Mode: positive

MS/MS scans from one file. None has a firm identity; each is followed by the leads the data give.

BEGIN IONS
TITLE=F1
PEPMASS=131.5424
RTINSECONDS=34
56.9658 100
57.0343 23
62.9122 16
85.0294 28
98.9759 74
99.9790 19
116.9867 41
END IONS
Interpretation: Likely inorganic or metal-containing ion.

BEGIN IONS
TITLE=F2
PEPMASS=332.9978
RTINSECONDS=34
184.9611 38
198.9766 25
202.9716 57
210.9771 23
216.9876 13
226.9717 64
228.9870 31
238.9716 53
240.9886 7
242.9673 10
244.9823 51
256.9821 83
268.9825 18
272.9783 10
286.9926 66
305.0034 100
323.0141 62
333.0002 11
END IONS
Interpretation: Likely inorganic or metal-containing ion.

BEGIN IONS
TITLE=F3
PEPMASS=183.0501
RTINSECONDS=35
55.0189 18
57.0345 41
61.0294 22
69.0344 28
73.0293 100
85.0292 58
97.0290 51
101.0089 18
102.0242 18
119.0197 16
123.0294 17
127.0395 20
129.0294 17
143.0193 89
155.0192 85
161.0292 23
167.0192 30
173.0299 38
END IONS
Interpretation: Mass differences fit C2H4 to 155.0192, C2H4O2 to 123.0294. Formula: undetermined. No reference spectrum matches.
